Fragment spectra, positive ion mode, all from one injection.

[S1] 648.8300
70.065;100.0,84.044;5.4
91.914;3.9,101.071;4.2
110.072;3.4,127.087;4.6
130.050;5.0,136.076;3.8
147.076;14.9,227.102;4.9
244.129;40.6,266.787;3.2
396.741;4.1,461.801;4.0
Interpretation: Small ions: 147.076 C5H11N2O3+, 130.050 C5H8NO3+, 84.044 C4H6NO+, 70.065 C4H8N+. Possible markers: 70.065 (proline immonium). No formula scored well. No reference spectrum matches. Eluted at 2.9 min.

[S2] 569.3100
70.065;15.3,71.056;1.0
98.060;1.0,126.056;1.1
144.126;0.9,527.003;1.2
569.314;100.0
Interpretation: Small ions: 126.056 C6H8NO2+, 98.060 C5H8NO+, 70.065 C4H8N+. Possible markers: 70.065 (proline immonium). No formula scored well. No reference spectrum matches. Eluted at 3.0 min.

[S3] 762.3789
59.091;4.1,70.065;100.0 <C4H8N+>
74.014;4.0,84.045;9.2 <C4H6NO+>
86.096;4.8 <C5H12N+>,91.911;18.7
98.060;9.9 <C5H8NO+>,101.071;5.0 <C4H9N2O+>
115.087;6.4 <C5H11N2O+>,120.081;10.3 <C8H10N+>
126.055;20.7 <C6H8NO2+>,195.114;9.1
217.133;6.6 <C13H17N2O+>,226.118;7.2 <C10H16N3O3+>
244.060;5.2 <C13H10NO4+>,379.965;5.1
586.661;5.3
Interpretation: Ion C39H52N7O9+, likely [M+H]+ of C39H51N7O9; structure open. Confidence 0.80. Eluted at 3.0 min.

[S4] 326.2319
67.055;26.1 <C5H7+>,69.070;7.8 <C5H9+>
70.065;31.7 <C4H8N+>,76.040;100.0 <C2H6NO2+>
79.054;10.9 <C6H7+>,81.070;45.5 <C6H9+>
83.086;9.6 <C6H11+>,93.069;15.7 <C7H9+>
95.086;68.2 <C7H11+>,107.085;10.7 <C8H11+>
109.101;54.8 <C8H13+>,116.071;7.5 <C5H10NO2+>
121.101;21.0 <C9H13+>,123.117;19.3 <C9H15+>
133.101;9.0 <C10H13+>,145.101;7.3 <C11H13+>
215.180;12.1 <C16H23+>,233.190;23.5 <C16H25O+ (C2H7NO3 lost)>
251.199;69.3,280.227;21.7 <C17H30NO2+ (CH2O2 lost)>
308.221;11.1 <C18H30NO3+ (H2O lost)>,326.232;27.3 <C18H32NO4+ (precursor)>
Interpretation: Tentatively the lipid FA 16:2;O amide of glycine (C18H31NO4, [M+H]+). Confidence 0.68. Eluted at 3.4 min.

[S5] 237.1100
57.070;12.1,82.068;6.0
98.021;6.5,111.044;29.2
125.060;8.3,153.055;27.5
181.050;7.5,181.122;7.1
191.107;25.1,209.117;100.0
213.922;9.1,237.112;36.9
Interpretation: Small ions: 125.060 C7H9O2+, 111.044 C6H7O2+, 57.070 C4H9+. No formula scored well. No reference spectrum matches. Eluted at 6.0 min.

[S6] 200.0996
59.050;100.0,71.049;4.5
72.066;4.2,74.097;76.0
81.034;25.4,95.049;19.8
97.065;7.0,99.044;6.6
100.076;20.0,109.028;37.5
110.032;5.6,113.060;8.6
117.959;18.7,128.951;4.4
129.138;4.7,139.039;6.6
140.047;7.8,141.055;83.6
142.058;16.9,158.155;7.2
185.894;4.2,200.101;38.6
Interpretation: The ion is C10H15O4+. What was isolated is the M+1 isotope of that ion. Confidence 0.96. Eluted at 6.7 min.

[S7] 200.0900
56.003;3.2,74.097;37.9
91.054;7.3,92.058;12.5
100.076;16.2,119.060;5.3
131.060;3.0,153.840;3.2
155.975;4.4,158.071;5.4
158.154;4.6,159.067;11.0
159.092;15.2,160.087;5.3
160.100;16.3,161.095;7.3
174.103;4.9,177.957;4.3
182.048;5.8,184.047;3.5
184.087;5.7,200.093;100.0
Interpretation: Small ions: 131.060 C8H7N2+, 119.060 C7H7N2+, 100.076 C5H10NO+, 91.054 C7H7+, 74.097 C4H12N+. Possible markers: 91.054 (benzyl or tropylium). No formula scored well. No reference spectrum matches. Eluted at 11.8 min.

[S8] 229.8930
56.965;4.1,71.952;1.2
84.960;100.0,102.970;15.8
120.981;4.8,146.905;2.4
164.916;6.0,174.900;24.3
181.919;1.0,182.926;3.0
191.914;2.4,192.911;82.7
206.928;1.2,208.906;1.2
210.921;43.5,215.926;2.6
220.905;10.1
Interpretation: Likely inorganic or metal-containing ion. Confidence 0.80. Eluted at 12.0 min.

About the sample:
Organism or sample type: Homo sapiens
Instrument: Q Exactive
Extract: 80% methanol
Time: waking
Material: saliva
Data set: SEED - Saliva Dataset
Accession: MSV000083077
